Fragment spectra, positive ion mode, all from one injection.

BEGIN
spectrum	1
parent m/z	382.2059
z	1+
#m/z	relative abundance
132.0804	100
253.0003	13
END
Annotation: Formula candidates: C16H32NO9+, score 0.25. Retention time: 1455 s. Collision energy 35.

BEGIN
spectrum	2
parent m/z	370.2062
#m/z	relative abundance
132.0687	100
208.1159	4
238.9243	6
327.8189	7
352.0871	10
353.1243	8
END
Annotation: Unknown. Retention time: 1458 s. Collision energy 35.

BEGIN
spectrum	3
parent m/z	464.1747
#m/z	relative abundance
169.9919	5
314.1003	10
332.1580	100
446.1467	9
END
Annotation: No confident match or formula. Retention time: 1462 s. Collision energy 35.

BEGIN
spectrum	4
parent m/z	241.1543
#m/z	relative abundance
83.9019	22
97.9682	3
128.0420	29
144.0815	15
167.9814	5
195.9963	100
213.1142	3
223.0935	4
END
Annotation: Composition C12H21N2O3+; not identified further. This scan alone may not settle the call. Some main peaks are unassigned, so the spectrum may be mixed. Retention time: 1494 s. Collision energy 35.

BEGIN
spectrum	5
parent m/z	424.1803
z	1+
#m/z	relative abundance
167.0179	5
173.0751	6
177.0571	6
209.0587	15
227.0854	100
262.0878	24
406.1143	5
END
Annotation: Unknown. Retention time: 1443 s. Collision energy 35.

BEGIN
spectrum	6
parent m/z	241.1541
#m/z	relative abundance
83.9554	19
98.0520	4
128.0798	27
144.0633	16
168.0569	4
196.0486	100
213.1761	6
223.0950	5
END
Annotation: Composition C12H21N2O3+; not identified further. This scan alone may not settle the call. Some main peaks are unassigned, so the spectrum may be mixed. Retention time: 1493 s. Collision energy 35.

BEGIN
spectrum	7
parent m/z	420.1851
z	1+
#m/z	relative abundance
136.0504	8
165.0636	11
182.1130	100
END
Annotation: Unknown. Retention time: 1481 s. Collision energy 35.

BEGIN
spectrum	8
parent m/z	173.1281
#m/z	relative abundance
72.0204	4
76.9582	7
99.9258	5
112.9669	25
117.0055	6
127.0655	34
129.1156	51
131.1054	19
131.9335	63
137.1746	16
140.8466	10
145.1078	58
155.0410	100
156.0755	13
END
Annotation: Tentative composition C8H17N2O2+. Some main peaks are unassigned, so the spectrum may be mixed. The spectrum may be mixed. Retention time: 1455 s. Collision energy 35.

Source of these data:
Listed for the study as a whole: Petroselinum crispum, blank sample
MS platform: LTQ-FT (Thermo Fisher Scientific)
Run details: organism: Petroselinum crispum; tissue: shoot; treatment: greenhouse grown, 34S labeled
Dataset: LC-MS analysis of parsley
Accession: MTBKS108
